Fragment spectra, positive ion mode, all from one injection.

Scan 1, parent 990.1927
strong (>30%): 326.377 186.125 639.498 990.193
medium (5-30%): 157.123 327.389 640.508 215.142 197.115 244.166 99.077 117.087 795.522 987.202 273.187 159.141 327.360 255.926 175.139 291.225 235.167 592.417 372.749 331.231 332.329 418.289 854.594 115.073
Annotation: Low-mass fragments fit 157.123 C9H17O2+. No confident formula. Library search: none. Retention 11.7 min.

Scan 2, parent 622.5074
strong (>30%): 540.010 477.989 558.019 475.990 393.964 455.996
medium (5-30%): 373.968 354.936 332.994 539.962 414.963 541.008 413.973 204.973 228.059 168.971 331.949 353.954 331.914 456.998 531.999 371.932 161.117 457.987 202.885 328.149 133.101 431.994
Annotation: Low-mass fragments fit 161.117 C8H17O3+, 133.101 C10H13+. No confident formula. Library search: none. Retention 9.6 min.

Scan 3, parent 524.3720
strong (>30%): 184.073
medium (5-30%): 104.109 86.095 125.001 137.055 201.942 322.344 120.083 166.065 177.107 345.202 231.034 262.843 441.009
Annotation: The ion is C26H55NO7P+. Class: Glycerophospholipids. This scan alone may not settle the call. Retention 7.9 min.
Peak formulas, by exact mass: 86.095: C5H12N+; 166.065: C12H8N+; 184.073: C5H15NO4P+; 345.202: C14H34O7P+

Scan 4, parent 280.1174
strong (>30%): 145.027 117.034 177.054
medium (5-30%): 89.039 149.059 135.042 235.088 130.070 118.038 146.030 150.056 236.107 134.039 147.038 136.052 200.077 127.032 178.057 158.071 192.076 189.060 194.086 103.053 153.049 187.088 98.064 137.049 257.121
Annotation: The ion is C14H18NO5+. This scan alone may not settle the call. Retention 3.5 min.
Peak formulas, by exact mass: 89.039: C7H5+; 117.034: C8H5O+; 149.059: C9H9O2+; 177.054: C10H9O3+

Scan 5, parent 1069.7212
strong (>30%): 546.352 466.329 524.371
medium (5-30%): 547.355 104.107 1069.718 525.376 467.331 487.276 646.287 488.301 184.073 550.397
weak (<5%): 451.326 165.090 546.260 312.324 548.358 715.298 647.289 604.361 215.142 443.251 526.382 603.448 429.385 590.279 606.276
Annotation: Ion formula probably C52H108N2NaO14P2+. Some main peaks are unassigned, so the spectrum may be mixed. Retention 7.4 min.

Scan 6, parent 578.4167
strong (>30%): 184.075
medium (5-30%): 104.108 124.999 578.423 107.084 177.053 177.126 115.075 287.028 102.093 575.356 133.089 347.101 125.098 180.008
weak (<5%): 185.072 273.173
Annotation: Tentatively the lipid LPC 22:1 or its isomer PC O-22:1 (C30H60NO7P, [M+H]+). Retention 8.3 min.
Peak formulas, by exact mass: 104.108: C5H14NO+; 115.075: C6H11O2+; 124.999: C2H6O4P+; 184.075: C12H10NO+; 578.423: C30H61NO7P+ (precursor)

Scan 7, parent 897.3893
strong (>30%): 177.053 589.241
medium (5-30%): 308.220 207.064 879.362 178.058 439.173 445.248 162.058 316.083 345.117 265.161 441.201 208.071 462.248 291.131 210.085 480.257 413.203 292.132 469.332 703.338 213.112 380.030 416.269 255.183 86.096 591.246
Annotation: Ion formula probably C48H57N4O13+. Another ion of the same compound would help confirm this. Retention 4.7 min.
Peak formulas, by exact mass: 86.096: C5H12N+; 177.053: C8H7N3O2+•; 207.064: C9H9N3O3+•; 208.071: C9H10N3O3+; 255.183: C12H23N4O2+; 291.131: C10H19N4O6+; 316.083: C16H14NO6+; 345.117: C15H21O9+; 416.269: C27H34N3O+; 462.248: C25H36NO7+; 879.362: C48H53N3O13+•

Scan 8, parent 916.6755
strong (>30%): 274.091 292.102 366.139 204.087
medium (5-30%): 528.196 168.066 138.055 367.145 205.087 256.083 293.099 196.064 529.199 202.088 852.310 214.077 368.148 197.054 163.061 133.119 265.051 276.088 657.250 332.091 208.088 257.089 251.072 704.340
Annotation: Low-mass fragments fit 168.066 C8H10NO3+, 138.055 C7H8NO2+. No confident formula. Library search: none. Retention 2.5 min.

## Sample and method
Organism or sample type: Mus musculus
MS platform: maXis
Preparation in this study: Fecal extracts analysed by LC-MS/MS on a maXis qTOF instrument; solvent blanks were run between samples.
Time: week 2, t=0
Material: feces
Method: maXis qTOF, LC-MS/MS
Treatment: antibiotics (ampicillin, vancomycin, neomycin, metronidazole) and bile acid gavage
Dataset: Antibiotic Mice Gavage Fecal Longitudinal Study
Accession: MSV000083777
